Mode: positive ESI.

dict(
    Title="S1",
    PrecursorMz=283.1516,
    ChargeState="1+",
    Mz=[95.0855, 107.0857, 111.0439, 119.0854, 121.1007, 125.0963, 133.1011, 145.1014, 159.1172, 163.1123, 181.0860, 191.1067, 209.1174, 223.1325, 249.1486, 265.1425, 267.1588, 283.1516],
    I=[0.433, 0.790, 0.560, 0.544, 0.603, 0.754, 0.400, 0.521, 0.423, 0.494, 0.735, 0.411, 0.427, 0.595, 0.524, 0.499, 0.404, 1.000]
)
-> Neutral losses: H2O to 265.1425. Low-mass fragments fit 159.1172 C12H15+, 145.1014 C11H13+, 133.1011 C10H13+, 121.1007 C9H13+, 119.0854 C9H11+, 107.0857 C8H11+, 95.0855 C7H11+. No formula scored well. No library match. RT 6.6 min.

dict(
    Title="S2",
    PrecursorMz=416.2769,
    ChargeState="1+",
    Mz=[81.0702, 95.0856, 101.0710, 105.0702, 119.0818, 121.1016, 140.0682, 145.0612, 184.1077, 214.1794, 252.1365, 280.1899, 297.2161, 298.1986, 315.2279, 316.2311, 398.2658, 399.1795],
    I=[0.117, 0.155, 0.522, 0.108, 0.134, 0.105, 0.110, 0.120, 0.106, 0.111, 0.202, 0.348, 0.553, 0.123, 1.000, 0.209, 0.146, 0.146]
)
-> Likely formula C20H37N3O6 ([M+H]+, ion C20H38N3O6+). (p = 0.84). RT 6.6 min.
Assigned peaks: 398.2658 = C20H36N3O5+ (loss of H2O); 315.2279 = C16H31N2O4+; 298.1986 = C11H28N3O6+; 297.2161 = C16H29N2O3+; 280.1899 = C16H26NO3+; 252.1365 = C14H20O4+•; 214.1794 = C12H24NO2+; 184.1077 = C8H14N3O2+; 145.0612 = C5H9N2O3+; 121.1016 = C9H13+; 119.0818 = C4H11N2O2+; 105.0702 = C8H9+; 101.0710 = C4H9N2O+; 95.0856 = C7H11+; 81.0702 = C6H9+

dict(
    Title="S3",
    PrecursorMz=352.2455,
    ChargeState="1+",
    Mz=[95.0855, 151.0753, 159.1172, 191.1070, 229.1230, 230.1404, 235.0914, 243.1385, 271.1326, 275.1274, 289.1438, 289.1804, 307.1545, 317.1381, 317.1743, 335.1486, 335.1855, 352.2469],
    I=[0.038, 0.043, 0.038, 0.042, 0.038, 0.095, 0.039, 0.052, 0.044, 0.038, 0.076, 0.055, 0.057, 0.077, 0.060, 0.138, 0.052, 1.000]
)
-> Low-mass fragments fit 95.0855 C7H11+. No formula scored well. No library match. RT 6.6 min.

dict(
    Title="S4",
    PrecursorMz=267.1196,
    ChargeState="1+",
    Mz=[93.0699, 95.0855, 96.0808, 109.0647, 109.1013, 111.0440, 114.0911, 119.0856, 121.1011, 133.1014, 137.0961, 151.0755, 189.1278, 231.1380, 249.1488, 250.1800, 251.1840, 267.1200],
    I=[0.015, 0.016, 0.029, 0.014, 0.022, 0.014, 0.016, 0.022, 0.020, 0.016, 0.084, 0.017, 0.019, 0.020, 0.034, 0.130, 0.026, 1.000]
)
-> Likely formula C12H20O5 ([M+Na]+, ion C12H20NaO5+). RT 6.6 min.

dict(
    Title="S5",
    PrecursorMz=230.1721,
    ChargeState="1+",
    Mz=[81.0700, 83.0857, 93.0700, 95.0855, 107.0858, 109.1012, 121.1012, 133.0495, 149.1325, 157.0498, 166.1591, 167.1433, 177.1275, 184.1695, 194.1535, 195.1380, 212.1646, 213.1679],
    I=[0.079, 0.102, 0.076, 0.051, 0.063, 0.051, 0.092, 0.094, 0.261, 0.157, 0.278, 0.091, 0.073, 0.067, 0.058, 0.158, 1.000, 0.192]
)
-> No formula scored well. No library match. RT 6.7 min.

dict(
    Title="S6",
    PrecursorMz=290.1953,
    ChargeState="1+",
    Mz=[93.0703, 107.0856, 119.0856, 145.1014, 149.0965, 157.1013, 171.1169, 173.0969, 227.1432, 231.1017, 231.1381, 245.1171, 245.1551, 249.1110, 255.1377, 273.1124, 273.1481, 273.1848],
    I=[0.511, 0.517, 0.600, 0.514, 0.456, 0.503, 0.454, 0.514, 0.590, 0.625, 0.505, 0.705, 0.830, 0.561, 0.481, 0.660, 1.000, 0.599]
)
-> Ion formula probably C14H28NO5+. A better scan would help confirm this. (p = 0.90). RT 6.7 min.
Assigned peaks: 173.0969 = C12H13O+; 171.1169 = C13H15+; 157.1013 = C12H13+; 149.0965 = C10H13O+; 145.1014 = C11H13+; 119.0856 = C9H11+; 107.0856 = C8H11+; 93.0703 = C7H9+

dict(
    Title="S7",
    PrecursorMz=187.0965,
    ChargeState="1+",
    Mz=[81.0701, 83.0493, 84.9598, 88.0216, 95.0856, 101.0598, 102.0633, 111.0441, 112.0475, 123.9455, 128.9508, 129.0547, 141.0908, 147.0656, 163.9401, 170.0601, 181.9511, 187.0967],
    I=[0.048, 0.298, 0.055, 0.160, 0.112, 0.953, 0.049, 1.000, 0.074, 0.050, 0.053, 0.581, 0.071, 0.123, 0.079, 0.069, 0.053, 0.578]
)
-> Likely formula C9H14O4 ([M+H]+, ion C9H15O4+). (p = 0.71). RT 6.7 min.
Ranked candidates for C9H14O4 [M+H]+: 2-methyl-1,4-dioxecane-5,10-dione, CC1COC(=O)CCCCC(=O)O1 32%; 6-oxo-6-prop-2-enoxyhexanoic acid, C=CCOC(=O)CCCCC(=O)O 6%; 2-ethyl-1,3-dioxonane-4,9-dione, CCC1OC(=O)CCCCC(=O)O1 4%; 1,5-dioxacycloundecane-6,11-dione, O=C1CCCCC(=O)OCCCO1 3%; not listed 55%
Assigned peaks: 187.0967 = C9H15O4+ precursor; 147.0656 = C6H11O4+ (loss of C3H4); 141.0908 = C8H13O2+ (loss of CH2O2); 129.0547 = C6H9O3+ (loss of C3H6O); 111.0441 = C6H7O2+ (loss of C3H8O2); 101.0598 = C5H9O2+ (loss of C4H6O2); 95.0856 = C7H11+ (loss of C2H4O4); 83.0493 = C5H7O+; 81.0701 = C6H9+

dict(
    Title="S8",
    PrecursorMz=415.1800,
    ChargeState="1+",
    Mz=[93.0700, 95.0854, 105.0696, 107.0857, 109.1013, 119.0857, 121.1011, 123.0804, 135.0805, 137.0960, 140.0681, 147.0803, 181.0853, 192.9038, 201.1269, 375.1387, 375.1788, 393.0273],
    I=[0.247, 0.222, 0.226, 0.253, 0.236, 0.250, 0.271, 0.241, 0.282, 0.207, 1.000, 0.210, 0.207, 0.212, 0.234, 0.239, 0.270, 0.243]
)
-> Low-mass fragments fit 121.1011 C9H13+, 119.0857 C9H11+, 109.1013 C8H13+, 107.0857 C8H11+, 105.0696 C8H9+, 95.0854 C7H11+, 93.0700 C7H9+. No formula scored well. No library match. RT 6.8 min.

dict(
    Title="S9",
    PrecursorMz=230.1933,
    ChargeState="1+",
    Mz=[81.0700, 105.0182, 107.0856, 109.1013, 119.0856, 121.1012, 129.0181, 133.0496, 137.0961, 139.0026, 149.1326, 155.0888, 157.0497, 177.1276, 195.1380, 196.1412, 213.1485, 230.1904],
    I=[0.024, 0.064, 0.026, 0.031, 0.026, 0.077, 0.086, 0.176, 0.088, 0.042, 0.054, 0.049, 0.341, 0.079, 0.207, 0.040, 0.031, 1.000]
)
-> No formula scored well. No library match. RT 6.8 min.

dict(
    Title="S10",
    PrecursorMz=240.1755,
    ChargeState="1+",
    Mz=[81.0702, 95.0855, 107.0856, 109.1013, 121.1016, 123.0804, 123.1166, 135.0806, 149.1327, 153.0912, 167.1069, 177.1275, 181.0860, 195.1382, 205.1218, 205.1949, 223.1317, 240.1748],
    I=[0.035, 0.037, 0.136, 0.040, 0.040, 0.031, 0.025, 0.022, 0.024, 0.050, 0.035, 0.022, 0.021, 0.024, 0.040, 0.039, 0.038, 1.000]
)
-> Low-mass fragments fit 121.1016 C9H13+, 109.1013 C8H13+, 107.0856 C8H11+, 95.0855 C7H11+, 81.0702 C6H9+. No formula scored well. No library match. RT 6.8 min.

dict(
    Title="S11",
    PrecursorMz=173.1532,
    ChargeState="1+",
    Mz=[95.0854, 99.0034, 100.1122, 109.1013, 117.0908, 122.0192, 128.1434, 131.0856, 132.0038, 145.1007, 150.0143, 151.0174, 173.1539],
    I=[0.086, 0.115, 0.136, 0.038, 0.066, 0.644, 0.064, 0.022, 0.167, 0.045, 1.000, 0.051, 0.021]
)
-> Likely formula C10H20O2 ([M+H]+, ion C10H21O2+). Much of the strong signal is not assigned to this ion. RT 6.8 min.

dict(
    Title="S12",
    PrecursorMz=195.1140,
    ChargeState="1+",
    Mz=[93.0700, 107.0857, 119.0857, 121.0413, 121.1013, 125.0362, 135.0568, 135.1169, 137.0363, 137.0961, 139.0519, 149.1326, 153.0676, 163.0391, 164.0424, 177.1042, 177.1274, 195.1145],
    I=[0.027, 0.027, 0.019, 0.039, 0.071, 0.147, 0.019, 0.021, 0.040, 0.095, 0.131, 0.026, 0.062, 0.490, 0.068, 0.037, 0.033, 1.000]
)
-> The ion is C8H20O3P+. RT 6.8 min.

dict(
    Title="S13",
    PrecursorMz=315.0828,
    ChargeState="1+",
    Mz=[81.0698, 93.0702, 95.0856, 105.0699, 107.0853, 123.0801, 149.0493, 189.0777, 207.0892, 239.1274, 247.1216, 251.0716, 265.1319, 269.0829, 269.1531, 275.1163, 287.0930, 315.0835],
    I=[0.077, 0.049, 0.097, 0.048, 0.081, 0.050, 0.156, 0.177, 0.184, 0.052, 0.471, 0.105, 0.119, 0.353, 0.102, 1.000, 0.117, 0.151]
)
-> Ion formula probably C12H20KO7+. This ion alone may not settle the call. Much of the strong signal is not assigned to this ion. RT 6.8 min.

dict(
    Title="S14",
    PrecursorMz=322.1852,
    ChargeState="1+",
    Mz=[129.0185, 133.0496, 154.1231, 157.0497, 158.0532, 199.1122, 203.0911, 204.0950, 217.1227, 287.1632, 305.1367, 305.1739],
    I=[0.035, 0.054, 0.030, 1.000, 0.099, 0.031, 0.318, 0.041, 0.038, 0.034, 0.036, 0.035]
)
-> Likely formula C14H24O7 ([M+NH4]+, ion C14H28NO7+). (p = 0.87). RT 6.8 min.
Assigned peaks: 203.0911 = C9H15O5+; 157.0497 = C7H9O4+; 133.0496 = C5H9O4+

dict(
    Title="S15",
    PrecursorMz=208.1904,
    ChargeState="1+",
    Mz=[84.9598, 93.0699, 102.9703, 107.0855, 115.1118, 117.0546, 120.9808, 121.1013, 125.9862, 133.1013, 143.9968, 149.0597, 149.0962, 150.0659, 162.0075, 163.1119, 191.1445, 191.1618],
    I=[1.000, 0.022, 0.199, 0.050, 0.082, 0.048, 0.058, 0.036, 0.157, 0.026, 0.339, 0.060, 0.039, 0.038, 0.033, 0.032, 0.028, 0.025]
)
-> Ion formula probably C10H26NO3+. This spectrum alone may not be enough to confirm it. Much of the strong signal is not assigned to this ion. RT 6.9 min.

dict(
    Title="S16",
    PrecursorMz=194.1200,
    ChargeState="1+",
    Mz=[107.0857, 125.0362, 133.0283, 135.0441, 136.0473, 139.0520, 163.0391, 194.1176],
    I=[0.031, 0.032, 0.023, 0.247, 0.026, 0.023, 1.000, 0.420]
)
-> Ion formula probably C11H16NO2+. Much of the strong signal is not assigned to this ion. RT 6.9 min.

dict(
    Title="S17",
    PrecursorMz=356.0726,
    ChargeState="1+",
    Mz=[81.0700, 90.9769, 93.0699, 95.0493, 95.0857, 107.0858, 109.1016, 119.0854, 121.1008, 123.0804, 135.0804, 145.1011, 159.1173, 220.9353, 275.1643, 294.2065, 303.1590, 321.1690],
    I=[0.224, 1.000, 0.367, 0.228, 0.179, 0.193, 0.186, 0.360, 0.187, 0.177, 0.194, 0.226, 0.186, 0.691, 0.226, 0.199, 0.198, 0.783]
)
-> Low-mass fragments fit 145.1011 C11H13+, 121.1008 C9H13+, 119.0854 C9H11+, 109.1016 C8H13+, 107.0858 C8H11+, 95.0857 C7H11+, 93.0699 C7H9+, 81.0700 C6H9+. No formula scored well. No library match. RT 6.9 min.

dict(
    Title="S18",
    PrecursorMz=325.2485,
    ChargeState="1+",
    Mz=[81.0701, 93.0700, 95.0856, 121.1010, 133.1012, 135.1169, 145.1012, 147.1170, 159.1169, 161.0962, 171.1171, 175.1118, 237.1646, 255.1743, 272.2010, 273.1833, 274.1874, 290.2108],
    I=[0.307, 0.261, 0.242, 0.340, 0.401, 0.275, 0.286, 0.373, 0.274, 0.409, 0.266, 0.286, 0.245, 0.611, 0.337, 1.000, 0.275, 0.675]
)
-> Ion formula probably C18H33N2O3+. This spectrum alone may not be enough to confirm it. (p = 0.57). RT 6.9 min.
Assigned peaks: 290.2108 = C18H28NO2+ (loss of H2O + NH3); 272.2010 = C18H26NO+ (loss of 2 H2O + NH3); 175.1118 = C12H15O+; 171.1171 = C13H15+; 161.0962 = C11H13O+; 159.1169 = C12H15+; 147.1170 = C11H15+; 145.1012 = C11H13+; 135.1169 = C10H15+; 133.1012 = C10H13+; 121.1010 = C9H13+; 95.0856 = C7H11+; 93.0700 = C7H9+; 81.0701 = C6H9+

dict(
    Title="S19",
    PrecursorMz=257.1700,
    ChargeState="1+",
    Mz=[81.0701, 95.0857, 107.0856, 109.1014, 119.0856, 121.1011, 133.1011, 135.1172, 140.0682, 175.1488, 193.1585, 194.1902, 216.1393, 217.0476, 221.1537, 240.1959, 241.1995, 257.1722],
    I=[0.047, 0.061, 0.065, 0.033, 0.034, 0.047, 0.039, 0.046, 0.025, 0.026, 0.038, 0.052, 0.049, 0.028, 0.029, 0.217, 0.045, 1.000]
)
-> Low-mass fragments fit 135.1172 C10H15+, 121.1011 C9H13+, 109.1014 C8H13+, 107.0856 C8H11+, 95.0857 C7H11+, 81.0701 C6H9+. No formula scored well. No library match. RT 6.9 min.

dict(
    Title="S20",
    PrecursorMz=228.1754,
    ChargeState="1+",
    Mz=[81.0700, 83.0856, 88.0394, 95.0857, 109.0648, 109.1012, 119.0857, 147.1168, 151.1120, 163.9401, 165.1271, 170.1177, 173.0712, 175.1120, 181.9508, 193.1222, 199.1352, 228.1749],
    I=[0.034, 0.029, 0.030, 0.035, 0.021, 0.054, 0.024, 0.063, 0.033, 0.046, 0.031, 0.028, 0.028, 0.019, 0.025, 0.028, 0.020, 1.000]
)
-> Ion formula probably C16H22N+. RT 6.9 min.

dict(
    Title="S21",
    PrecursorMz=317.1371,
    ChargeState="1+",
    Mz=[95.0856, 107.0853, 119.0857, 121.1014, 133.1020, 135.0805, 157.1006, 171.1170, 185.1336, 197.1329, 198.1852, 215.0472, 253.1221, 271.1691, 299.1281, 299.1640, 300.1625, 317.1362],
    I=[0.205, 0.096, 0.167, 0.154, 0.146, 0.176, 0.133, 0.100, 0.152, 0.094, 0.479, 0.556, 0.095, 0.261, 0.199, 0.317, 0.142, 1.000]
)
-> Neutral losses: H2O to 299.1281, CH2O2 + H2O to 253.1221. Low-mass fragments fit 171.1170 C13H15+, 157.1006 C12H13+, 133.1020 C10H13+, 121.1014 C9H13+, 119.0857 C9H11+, 107.0853 C8H11+, 95.0856 C7H11+. No formula scored well. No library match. RT 7.0 min.

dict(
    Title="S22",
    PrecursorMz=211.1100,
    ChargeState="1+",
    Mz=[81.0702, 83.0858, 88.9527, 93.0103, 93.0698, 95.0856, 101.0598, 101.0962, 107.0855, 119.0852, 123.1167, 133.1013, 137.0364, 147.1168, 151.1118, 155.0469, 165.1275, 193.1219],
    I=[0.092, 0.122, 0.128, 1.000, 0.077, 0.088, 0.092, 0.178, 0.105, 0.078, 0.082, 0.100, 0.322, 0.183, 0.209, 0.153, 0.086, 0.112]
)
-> Neutral losses: C4H8 to 155.0469. Low-mass fragments fit 147.1168 C11H15+, 133.1013 C10H13+, 123.1167 C9H15+, 119.0852 C9H11+, 107.0855 C8H11+, 95.0856 C7H11+, 93.0698 C7H9+, 83.0858 C6H11+, 81.0702 C6H9+. No formula scored well. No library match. RT 7.0 min.

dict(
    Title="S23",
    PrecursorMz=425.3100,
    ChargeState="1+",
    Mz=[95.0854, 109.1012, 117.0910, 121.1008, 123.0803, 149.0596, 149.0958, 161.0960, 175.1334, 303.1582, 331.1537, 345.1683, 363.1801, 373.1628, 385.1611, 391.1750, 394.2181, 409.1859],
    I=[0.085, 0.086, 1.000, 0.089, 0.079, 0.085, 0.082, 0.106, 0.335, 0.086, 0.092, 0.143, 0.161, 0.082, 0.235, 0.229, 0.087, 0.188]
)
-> Tentatively PPG (7), CC(O)COC(C)COC(C)COC(C)COC(C)COC(C)COC(C)CO (C21H44O8, [M+H]+). Likely class: Organooxygen compounds. (p = 0.60). RT 7.0 min.
Ranked candidates for C21H44O8 [M+H]+: PPG (7), CC(O)COC(C)COC(C)COC(C)COC(C)COC(C)COC(C)CO 60%; CC(O)COCC(C)OCC(C)OCC(C)OCC(C)OCC(C)OCC(C)O 12%; not listed 28%
Assigned peaks: 175.1334 = C9H19O3+; 161.0960 = C11H13O+; 149.0958 = C10H13O+; 149.0596 = C9H9O2+; 123.0803 = C8H11O+; 121.1008 = C9H13+; 117.0910 = C6H13O2+; 109.1012 = C8H13+; 95.0854 = C7H11+

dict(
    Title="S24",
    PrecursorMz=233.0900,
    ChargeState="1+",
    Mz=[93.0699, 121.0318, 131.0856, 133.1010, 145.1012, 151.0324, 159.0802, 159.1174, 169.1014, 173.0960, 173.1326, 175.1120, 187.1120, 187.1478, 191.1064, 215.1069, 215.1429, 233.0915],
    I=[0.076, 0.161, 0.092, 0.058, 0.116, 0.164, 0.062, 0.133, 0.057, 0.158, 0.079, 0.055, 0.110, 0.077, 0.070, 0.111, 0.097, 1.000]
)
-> Low-mass fragments fit 133.1010 C10H13+, 93.0699 C7H9+. No formula scored well. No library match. RT 7.0 min.

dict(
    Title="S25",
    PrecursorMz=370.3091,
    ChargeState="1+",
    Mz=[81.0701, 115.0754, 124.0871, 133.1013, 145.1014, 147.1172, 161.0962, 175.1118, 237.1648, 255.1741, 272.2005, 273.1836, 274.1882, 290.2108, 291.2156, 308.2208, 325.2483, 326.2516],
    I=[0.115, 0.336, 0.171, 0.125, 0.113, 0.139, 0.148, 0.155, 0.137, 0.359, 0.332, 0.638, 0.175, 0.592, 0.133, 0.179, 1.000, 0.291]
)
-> Low-mass fragments fit 147.1172 C11H15+, 145.1014 C11H13+, 133.1013 C10H13+, 81.0701 C6H9+. No formula scored well. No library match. RT 7.0 min.

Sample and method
Source given for the study: environmental samples
Mass spectrometer: Q Exactive
Preparation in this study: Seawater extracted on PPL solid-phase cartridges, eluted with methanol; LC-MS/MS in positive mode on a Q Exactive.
Method: positive mode
Extract: PPL solid-phase extraction
Material: seawater dissolved organic matter
Study: Marine DOM Hawaii K-Bay Survey
